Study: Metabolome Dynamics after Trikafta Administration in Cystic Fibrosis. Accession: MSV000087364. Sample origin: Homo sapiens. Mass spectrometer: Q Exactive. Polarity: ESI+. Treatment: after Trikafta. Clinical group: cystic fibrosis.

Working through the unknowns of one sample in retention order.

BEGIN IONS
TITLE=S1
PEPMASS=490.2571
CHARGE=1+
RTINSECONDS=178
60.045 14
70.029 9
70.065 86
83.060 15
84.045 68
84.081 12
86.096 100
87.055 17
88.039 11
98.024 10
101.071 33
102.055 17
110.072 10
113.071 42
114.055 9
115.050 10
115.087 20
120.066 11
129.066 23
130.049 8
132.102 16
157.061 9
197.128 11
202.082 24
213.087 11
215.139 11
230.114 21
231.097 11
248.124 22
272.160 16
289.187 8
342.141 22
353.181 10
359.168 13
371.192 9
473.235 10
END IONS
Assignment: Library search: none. No confident formula. Small ions: 157.061 C6H9N2O3+, 132.102 C6H14NO2+, 130.049 C5H8NO3+, 129.066 C5H9N2O2+, 120.066 C4H10NO3+, 115.087 C5H11N2O+, 115.050 C4H7N2O2+, 114.055 C5H8NO2+, 113.071 C5H9N2O+, 110.072 C5H8N3+, 102.055 C4H8NO2+, 101.071 C4H9N2O+, 98.024 C4H4NO2+, 88.039 C3H6NO2+, 87.055 C3H7N2O+, 86.096 C5H12N+, 84.081 C5H10N+, 84.045 C4H6NO+, 83.060 C4H7N2+, 70.065 C4H8N+, 70.029 C3H4NO+, 60.045 C2H6NO+.

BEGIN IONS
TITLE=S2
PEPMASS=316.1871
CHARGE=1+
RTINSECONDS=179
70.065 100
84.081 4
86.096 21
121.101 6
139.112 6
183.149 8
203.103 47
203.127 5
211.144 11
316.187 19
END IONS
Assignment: [M+H]+ of C14H25N3O5; a weak lead is Leu-Pro-Ser, CC(C)CC(N)C(=O)N1CCCC1C(=O)NC(CO)C(=O)O or something close to it. Confidence 0.51.
Peaks:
- m/z 70.065 C4H8N+
- m/z 84.081 C5H10N+
- m/z 86.096 C5H12N+
- m/z 121.101 C9H13+
- m/z 139.112 C9H15O+
- m/z 183.149 C10H19N2O+
- m/z 203.103 C8H15N2O4+
- m/z 203.127 C10H19O4+
- m/z 211.144 C11H19N2O2+
- m/z 316.187 C14H26N3O5+ (precursor)
Possible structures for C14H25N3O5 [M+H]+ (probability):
- Ile-Pro-Ser, CCC(C)C(N)C(=O)N1CCCC1C(=O)NC(CO)C(=O)O (0.30)
- Leu-Pro-Ser, CC(C)CC(N)C(=O)N1CCCC1C(=O)NC(CO)C(=O)O (0.03)
- something else (0.67)

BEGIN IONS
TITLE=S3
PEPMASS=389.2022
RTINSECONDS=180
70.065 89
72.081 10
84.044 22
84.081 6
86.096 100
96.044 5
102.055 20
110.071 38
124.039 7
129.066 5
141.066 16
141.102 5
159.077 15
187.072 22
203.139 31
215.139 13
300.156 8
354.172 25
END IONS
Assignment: Likely formula C16H28N4O7 ([M+H]+, ion C16H29N4O7+). This scan alone may not settle the call. Confidence 0.80.
Peaks:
- m/z 70.065 C4H8N+
- m/z 72.081 C4H10N+
- m/z 84.044 C4H6NO+
- m/z 84.081 C5H10N+
- m/z 86.096 C5H12N+
- m/z 96.044 C5H6NO+
- m/z 102.055 C4H8NO2+
- m/z 110.071 C5H8N3+
- m/z 124.039 C6H6NO2+
- m/z 129.066 C5H9N2O2+
- m/z 141.066 C6H9N2O2+
- m/z 141.102 C7H13N2O+
- m/z 159.077 C6H11N2O3+
- m/z 187.072 C7H11N2O4+
- m/z 203.139 C9H19N2O3+
- m/z 215.139 C10H19N2O3+
- m/z 300.156 C13H22N3O5+

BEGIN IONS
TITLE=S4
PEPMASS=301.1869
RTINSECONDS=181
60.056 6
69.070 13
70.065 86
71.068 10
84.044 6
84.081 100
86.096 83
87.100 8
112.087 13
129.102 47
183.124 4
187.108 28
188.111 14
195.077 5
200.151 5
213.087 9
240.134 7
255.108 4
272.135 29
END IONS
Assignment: Ion formula probably C13H25N4O4+. This ion alone may not settle the call. Confidence 0.76.
Peaks:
- m/z 69.070 C5H9+
- m/z 70.065 C4H8N+
- m/z 84.044 C4H6NO+
- m/z 84.081 C5H10N+
- m/z 86.096 C5H12N+
- m/z 112.087 C5H10N3+
- m/z 129.102 C6H13N2O+
- m/z 183.124 C8H15N4O+
- m/z 187.108 C8H15N2O3+
- m/z 213.087 C9H13N2O4+
- m/z 240.134 C11H18N3O3+

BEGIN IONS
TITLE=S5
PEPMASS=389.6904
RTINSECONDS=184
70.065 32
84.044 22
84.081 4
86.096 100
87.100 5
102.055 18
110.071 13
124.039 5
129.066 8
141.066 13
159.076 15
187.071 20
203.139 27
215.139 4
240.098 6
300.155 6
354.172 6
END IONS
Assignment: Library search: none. No confident formula. Small ions: 159.076 C6H11N2O3+, 141.066 C6H9N2O2+, 129.066 C5H9N2O2+, 124.039 C6H6NO2+, 110.071 C5H8N3+, 102.055 C4H8NO2+, 86.096 C5H12N+, 84.044 C4H6NO+, 70.065 C4H8N+.

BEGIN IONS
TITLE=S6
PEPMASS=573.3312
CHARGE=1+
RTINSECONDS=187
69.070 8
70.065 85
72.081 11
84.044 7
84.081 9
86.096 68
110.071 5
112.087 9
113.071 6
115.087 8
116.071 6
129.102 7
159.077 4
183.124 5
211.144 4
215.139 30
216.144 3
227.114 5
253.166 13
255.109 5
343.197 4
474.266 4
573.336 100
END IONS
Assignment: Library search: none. No confident formula. Small ions: 129.102 C6H13N2O+, 116.071 C5H10NO2+, 115.087 C5H11N2O+, 113.071 C5H9N2O+, 112.087 C5H10N3+, 110.071 C5H8N3+, 86.096 C5H12N+, 84.081 C5H10N+, 84.044 C4H6NO+, 72.081 C4H10N+, 70.065 C4H8N+, 69.070 C5H9+.

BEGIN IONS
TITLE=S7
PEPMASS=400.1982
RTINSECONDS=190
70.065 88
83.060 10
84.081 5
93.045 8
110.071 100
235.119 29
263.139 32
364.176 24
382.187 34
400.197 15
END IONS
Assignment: Likely NC(Cc1cnc[nH]1)C(=O)N1CCCC1C(=O)NC(Cc1ccccc1)C(=O)O or a close isomer (C20H25N5O4, [M+H]+). Likely class: Polypeptides. Confidence 0.76.
Peaks:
- m/z 70.065 C4H8N+
- m/z 83.060 C4H7N2+
- m/z 84.081 C5H10N+
- m/z 93.045 C5H5N2+
- m/z 110.071 C5H8N3+
- m/z 235.119 C11H15N4O2+
- m/z 263.139 C14H19N2O3+
- m/z 364.176 C20H22N5O2+
- m/z 382.187 C20H24N5O3+
- m/z 400.197 C20H26N5O4+ (precursor)
Possible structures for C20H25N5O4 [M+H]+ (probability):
- NC(Cc1cnc[nH]1)C(=O)N1CCCC1C(=O)NC(Cc1ccccc1)C(=O)O (0.76)
- something else (0.24)

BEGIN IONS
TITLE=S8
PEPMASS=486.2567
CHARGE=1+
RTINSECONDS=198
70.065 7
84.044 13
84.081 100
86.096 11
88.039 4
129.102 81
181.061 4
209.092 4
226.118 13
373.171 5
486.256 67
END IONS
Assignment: Ion formula probably C21H36N5O8+. Confidence 0.80.
Peaks:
- m/z 70.065 C4H8N+
- m/z 84.044 C4H6NO+
- m/z 84.081 C5H10N+
- m/z 86.096 C5H12N+
- m/z 88.039 C3H6NO2+
- m/z 129.102 C6H13N2O+
- m/z 181.061 C8H9N2O3+
- m/z 209.092 C10H13N2O3+
- m/z 226.118 C10H16N3O3+
- m/z 373.171 C15H25N4O7+
- m/z 486.256 C21H36N5O8+ (precursor)

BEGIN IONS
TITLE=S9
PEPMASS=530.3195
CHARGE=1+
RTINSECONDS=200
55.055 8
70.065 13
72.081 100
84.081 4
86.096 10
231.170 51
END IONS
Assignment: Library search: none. No confident formula. Small ions: 86.096 C5H12N+, 72.081 C4H10N+, 70.065 C4H8N+, 55.055 C4H7+.

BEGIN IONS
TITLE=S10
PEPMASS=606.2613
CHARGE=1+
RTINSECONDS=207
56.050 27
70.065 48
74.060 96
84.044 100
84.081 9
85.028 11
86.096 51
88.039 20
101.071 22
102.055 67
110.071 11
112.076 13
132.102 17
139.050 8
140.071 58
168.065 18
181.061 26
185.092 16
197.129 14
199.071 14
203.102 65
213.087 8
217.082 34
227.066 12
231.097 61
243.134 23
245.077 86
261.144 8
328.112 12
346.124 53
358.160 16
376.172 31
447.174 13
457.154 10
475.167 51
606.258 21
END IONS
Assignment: Likely formula C24H39N5O13 ([M+H]+, ion C24H40N5O13+). Confidence 0.80.
Peaks:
- m/z 56.050 C3H6N+
- m/z 70.065 C4H8N+
- m/z 74.060 C3H8NO+
- m/z 84.044 C4H6NO+
- m/z 84.081 C5H10N+
- m/z 85.028 C4H5O2+
- m/z 86.096 C5H12N+
- m/z 88.039 C3H6NO2+
- m/z 101.071 C4H9N2O+
- m/z 102.055 C4H8NO2+
- m/z 110.071 C5H8N3+
- m/z 112.076 C6H10NO+
- m/z 132.102 C6H14NO2+
- m/z 139.050 C6H7N2O2+
- m/z 140.071 C7H10NO2+
- m/z 168.065 C8H10NO3+
- m/z 181.061 C8H9N2O3+
- m/z 185.092 C8H13N2O3+
- m/z 197.129 C10H17N2O2+
- m/z 199.071 C8H11N2O4+
- m/z 203.102 C8H15N2O4+
- m/z 213.087 C9H13N2O4+
- m/z 217.082 C8H13N2O5+
- m/z 227.066 C9H11N2O5+
- m/z 231.097 C9H15N2O5+
- m/z 243.134 C11H19N2O4+
- m/z 245.077 C9H13N2O6+
- m/z 261.144 C11H21N2O5+
- m/z 346.124 C13H20N3O8+
- m/z 358.160 C15H24N3O7+
- m/z 376.172 C15H26N3O8+
- m/z 457.154 C15H27N3O13+•
- m/z 475.167 C18H27N4O11+
- m/z 606.258 C24H40N5O13+ (precursor)

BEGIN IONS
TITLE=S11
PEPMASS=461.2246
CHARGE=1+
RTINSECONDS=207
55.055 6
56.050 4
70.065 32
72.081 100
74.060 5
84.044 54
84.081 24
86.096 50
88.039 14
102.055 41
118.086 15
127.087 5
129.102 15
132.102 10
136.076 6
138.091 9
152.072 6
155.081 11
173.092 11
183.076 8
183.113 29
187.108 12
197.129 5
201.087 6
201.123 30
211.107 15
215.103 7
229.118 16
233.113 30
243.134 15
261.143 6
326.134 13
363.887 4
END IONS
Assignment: Likely formula C19H32N4O9 ([M+H]+, ion C19H33N4O9+). Likely class: Polypeptides. Confidence 0.87.
Peaks:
- m/z 55.055 C4H7+
- m/z 56.050 C3H6N+
- m/z 70.065 C4H8N+
- m/z 72.081 C4H10N+
- m/z 74.060 C3H8NO+
- m/z 84.044 C4H6NO+
- m/z 84.081 C5H10N+
- m/z 86.096 C5H12N+
- m/z 88.039 C3H6NO2+
- m/z 102.055 C4H8NO2+
- m/z 118.086 C5H12NO2+
- m/z 127.087 C6H11N2O+
- m/z 129.102 C6H13N2O+
- m/z 132.102 C6H14NO2+
- m/z 136.076 C8H10NO+
- m/z 138.091 C8H12NO+
- m/z 152.072 C8H10NO2+
- m/z 155.081 C7H11N2O2+
- m/z 173.092 C7H13N2O3+
- m/z 183.076 C8H11N2O3+
- m/z 183.113 C9H15N2O2+
- m/z 187.108 C8H15N2O3+
- m/z 197.129 C10H17N2O2+
- m/z 201.087 C8H13N2O4+
- m/z 201.123 C9H17N2O3+
- m/z 211.107 C10H15N2O3+
- m/z 215.103 C9H15N2O4+
- m/z 229.118 C10H17N2O4+
- m/z 233.113 C9H17N2O5+
- m/z 243.134 C11H19N2O4+
- m/z 326.134 C14H20N3O6+

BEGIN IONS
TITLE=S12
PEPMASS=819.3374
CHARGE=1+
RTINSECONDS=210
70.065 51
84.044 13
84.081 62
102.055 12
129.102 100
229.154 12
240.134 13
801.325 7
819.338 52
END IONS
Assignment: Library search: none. No confident formula. Small ions: 129.102 C6H13N2O+, 102.055 C4H8NO2+, 84.081 C5H10N+, 84.044 C4H6NO+, 70.065 C4H8N+.

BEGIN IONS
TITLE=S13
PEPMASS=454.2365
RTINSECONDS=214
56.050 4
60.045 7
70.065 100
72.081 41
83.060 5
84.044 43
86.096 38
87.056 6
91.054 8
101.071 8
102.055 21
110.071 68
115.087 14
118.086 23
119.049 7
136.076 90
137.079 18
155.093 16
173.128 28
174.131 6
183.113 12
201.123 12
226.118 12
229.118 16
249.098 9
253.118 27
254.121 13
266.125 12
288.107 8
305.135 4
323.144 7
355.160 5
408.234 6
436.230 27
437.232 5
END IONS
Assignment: Ion formula probably C21H33N4O7+. What was isolated is the M+1 isotope of that ion. Confidence 0.55.

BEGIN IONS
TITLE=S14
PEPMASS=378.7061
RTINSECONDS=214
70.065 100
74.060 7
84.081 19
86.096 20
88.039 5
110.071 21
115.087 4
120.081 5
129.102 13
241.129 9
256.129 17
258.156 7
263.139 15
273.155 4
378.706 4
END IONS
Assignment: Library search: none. No confident formula. Small ions: 129.102 C6H13N2O+, 120.081 C8H10N+, 110.071 C5H8N3+, 86.096 C5H12N+, 84.081 C5H10N+, 74.060 C3H8NO+, 70.065 C4H8N+.

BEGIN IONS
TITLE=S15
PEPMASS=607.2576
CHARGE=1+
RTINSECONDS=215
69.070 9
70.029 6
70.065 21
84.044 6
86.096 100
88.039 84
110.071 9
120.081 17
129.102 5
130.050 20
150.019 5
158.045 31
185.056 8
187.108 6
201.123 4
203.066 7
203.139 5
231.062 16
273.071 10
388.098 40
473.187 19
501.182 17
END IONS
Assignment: Ion formula probably C23H39N6O13+. This ion alone may not settle the call. Confidence 0.87.
Peaks:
- m/z 69.070 C5H9+
- m/z 70.029 C3H4NO+
- m/z 70.065 C4H8N+
- m/z 84.044 C4H6NO+
- m/z 86.096 C5H12N+
- m/z 88.039 C3H6NO2+
- m/z 110.071 C5H8N3+
- m/z 120.081 C8H10N+
- m/z 129.102 C6H13N2O+
- m/z 130.050 C5H8NO3+
- m/z 150.019 C7H4NO3+
- m/z 158.045 C6H8NO4+
- m/z 185.056 C7H9N2O4+
- m/z 187.108 C8H15N2O3+
- m/z 201.123 C9H17N2O3+
- m/z 203.066 C7H11N2O5+
- m/z 203.139 C9H19N2O3+
- m/z 388.098 C14H18N3O10+
- m/z 473.187 C19H29N4O10+
- m/z 501.182 C20H29N4O11+
